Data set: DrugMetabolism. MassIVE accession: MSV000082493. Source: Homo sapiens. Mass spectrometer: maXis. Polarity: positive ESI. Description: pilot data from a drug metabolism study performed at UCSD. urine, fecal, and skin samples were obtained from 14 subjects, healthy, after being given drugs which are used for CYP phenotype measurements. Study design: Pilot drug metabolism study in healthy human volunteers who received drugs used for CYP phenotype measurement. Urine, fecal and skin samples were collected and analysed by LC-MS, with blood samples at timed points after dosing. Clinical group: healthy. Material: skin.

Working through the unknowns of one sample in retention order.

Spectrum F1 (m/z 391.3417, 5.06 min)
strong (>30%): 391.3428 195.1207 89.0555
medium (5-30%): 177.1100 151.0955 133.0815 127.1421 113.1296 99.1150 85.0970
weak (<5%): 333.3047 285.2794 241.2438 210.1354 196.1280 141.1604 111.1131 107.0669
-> C22H47O5+; most likely C22H46O5 as [M+H]+. No structure assigned. A better scan would help confirm this. Confidence 0.78.
Candidates for C22H46O5 [M+H]+, with the chance of each: 2-[2-[2-(2-tetradecoxyethoxy)ethoxy]ethoxy]ethanol, CCCCCCCCCCCCCCOCCOCCOCCOCCO 0.28; 2-[2-[2-(2-tetradecan-6-yloxyethoxy)ethoxy]ethoxy]ethanol, CCCCCCCCC(CCCCC)OCCOCCOCCOCCO 0.05; 2-[2-[2-(2-tetradecan-7-yloxyethoxy)ethoxy]ethoxy]ethanol, CCCCCCCC(CCCCCC)OCCOCCOCCOCCO 0.03; something else 0.64

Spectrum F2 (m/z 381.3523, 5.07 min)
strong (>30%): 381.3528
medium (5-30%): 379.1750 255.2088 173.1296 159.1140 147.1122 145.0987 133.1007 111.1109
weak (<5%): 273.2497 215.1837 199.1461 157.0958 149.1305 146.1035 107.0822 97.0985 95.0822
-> Tentative composition C28H45+.

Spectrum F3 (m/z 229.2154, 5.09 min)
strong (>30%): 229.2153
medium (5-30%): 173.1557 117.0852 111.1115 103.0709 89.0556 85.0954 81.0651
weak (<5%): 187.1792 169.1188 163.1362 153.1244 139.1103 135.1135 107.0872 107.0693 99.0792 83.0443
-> C14H29O2+; most likely C14H28O2 as [M+H]+. No structure assigned.

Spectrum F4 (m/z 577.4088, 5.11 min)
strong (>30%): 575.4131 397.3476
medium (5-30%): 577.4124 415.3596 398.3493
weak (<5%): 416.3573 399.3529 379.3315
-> Precursor loses C6H12O6 to 397.3476. Tentative composition C34H57O7+. A better scan would help confirm this. Confidence 0.78.
Candidates for C34H56O7 [M+H]+, with the chance of each: CC1CCC2(CC3CC4C5CCC6CC(OC7OC(CO)C(O)C(O)C7O)CCC6(C)C5CCC4(C)C3C2C)OC1 0.16; CC(C)C(C)CCC(C)C1CCC2C3CC=C4CC(OC5OC(CO)C(O)C(O)C5O)CCC4(C)C3C(=O)CC12C 0.10; something else 0.74

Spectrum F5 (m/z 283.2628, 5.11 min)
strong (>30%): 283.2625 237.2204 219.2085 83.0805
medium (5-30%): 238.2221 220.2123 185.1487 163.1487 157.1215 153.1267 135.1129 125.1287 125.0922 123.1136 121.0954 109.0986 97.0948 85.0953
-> Precursor loses C2H6O to 237.2204. C18H35O2+; most likely C18H34O2 as [M+H]+. No structure assigned.

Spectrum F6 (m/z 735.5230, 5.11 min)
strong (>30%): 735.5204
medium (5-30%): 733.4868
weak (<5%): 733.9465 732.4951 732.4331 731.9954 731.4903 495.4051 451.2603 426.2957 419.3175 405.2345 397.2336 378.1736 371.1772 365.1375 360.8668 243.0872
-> Tentative composition C37H76NaO12+. This ion alone may not settle the call.

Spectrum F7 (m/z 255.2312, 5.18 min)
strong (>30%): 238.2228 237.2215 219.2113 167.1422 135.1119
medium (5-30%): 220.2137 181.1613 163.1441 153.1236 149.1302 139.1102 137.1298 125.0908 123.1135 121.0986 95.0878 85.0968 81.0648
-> Precursor loses H2O to 237.2215. The ion is C16H31O2+. A better scan would help confirm this. Much of the strong signal is not assigned to this ion.

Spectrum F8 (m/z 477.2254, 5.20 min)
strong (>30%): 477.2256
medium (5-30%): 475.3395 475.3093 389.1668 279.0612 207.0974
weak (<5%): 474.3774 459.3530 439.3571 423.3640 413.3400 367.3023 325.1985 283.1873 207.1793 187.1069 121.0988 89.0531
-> The ion is C27H34NaO6+. A better scan would help confirm this.

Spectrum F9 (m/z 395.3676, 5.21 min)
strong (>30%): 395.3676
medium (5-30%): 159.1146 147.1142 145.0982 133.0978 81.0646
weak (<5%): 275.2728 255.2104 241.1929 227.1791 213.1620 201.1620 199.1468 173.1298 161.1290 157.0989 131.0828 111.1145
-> Tentative composition C29H47+. A better scan would help confirm this.

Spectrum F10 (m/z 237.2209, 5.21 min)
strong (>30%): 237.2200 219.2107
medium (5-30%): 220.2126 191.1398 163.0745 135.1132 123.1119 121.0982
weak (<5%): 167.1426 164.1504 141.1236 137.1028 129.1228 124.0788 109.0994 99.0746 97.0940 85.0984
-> Precursor loses H2O to 219.2107. Assigned ions: 219.2107 C16H27+, 167.1426 C11H19O+, 109.0994 C8H13+. The ion is C16H29O+.

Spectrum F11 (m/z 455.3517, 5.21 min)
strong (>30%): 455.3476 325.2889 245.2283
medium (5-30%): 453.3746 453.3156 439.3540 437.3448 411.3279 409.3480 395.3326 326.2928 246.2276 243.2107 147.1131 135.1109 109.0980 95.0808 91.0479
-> Precursor loses CH2O2 to 409.3480, C2H4O2 to 395.3326. Fragment formulas: 395.3326 C28H43O+, 325.2889 C24H37+. The ion is C30H47O3+.

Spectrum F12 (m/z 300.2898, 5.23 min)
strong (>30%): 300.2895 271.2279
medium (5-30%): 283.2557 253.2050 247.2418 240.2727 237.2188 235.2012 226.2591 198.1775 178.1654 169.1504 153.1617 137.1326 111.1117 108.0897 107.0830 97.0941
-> Tentative composition C18H38NO2+.

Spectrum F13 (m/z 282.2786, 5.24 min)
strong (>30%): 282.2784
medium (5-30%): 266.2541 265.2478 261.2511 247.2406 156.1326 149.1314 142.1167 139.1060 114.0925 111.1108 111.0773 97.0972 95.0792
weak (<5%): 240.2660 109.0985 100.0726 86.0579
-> Precursor loses H2O + NH3 to 247.2406, C2H2O to 240.2660. Main product ions: 247.2406 C18H31+, 240.2660 C16H34N+, 149.1314 C11H17+, 114.0925 C6H12NO+. C18H36NO+; most likely C18H35NO as [M+H]+. No structure assigned.

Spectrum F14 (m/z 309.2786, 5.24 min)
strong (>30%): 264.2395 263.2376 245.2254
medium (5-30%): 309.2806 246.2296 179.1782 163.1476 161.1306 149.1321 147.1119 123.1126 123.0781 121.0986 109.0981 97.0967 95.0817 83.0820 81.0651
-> Precursor loses C2H6O to 263.2376. The ion is C20H37O2+. A better scan would help confirm this. Much of the strong signal is not assigned to this ion.

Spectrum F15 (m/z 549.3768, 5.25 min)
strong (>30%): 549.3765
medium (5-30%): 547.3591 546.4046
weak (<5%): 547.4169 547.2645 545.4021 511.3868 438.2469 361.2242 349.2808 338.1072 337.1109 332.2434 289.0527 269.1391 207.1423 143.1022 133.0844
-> Tentative composition C32H53O7+.

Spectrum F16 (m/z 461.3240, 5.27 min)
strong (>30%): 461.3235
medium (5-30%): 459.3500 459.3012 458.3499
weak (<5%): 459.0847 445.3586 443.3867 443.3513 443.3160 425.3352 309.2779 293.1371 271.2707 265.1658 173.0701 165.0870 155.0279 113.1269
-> Tentative composition C28H45O5+. A better scan would help confirm this.

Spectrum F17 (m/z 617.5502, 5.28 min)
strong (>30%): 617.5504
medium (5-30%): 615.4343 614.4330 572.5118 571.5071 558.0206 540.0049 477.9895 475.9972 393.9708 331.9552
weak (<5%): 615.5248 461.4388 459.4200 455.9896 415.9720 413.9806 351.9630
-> Precursor loses C2H6O to 571.5071. The ion is C40H73O4+. A better scan would help confirm this.

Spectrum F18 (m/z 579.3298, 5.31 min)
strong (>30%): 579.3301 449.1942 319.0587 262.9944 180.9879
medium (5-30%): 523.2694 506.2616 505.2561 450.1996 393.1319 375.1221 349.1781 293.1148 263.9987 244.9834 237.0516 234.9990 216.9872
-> Precursor loses C4H8 to 523.2694. Tentative composition C28H52O10P+. Confidence 0.67.

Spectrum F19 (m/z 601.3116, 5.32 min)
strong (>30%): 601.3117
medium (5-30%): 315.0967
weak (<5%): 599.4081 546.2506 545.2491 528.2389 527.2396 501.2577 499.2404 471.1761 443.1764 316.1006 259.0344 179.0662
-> Precursor loses C4H8 to 545.2491. C28H51NaO10P+; most likely C28H51O10P as [M+Na]+. No structure assigned. A better scan would help confirm this. Confidence 0.79.

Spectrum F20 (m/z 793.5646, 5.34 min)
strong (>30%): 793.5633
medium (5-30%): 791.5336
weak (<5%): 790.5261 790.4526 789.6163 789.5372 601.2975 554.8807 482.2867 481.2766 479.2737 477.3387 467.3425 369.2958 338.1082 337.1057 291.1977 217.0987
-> Tentative composition C40H82NaO13+. This ion alone may not settle the call.

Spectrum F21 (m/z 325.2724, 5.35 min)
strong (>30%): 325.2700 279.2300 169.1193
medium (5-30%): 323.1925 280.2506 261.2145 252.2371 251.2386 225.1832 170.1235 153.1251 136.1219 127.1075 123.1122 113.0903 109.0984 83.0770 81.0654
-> Precursor loses C2H6O to 279.2300. Fragment formulas: 279.2300 C18H31O2+, 225.1832 C14H25O2+, 153.1251 C10H17O+. Tentative composition C20H37O3+.

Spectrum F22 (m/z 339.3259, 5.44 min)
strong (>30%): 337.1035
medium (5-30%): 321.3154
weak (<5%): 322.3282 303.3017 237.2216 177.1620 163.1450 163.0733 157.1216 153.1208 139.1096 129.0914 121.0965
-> The ion is C22H43O2+. A better scan would help confirm this. Much of the strong signal is not assigned to this ion.

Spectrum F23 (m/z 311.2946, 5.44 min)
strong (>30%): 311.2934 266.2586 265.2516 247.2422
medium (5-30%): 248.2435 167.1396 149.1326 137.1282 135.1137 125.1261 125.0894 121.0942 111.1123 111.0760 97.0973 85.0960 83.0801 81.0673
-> Precursor loses C2H6O to 265.2516. Tentatively the lipid FA 18:1 ethyl ester (C20H38O2, [M+H]+).

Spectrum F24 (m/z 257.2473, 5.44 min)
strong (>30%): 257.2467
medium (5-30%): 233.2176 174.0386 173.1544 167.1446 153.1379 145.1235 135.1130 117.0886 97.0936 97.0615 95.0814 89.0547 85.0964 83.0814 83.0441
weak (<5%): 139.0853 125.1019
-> Tentative composition C16H33O2+.

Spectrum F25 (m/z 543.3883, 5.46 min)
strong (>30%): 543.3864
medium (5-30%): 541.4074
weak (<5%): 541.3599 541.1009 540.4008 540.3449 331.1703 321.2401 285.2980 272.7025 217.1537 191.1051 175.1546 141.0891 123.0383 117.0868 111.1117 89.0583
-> Tentative composition C28H56NaO8+. This ion alone may not settle the call.
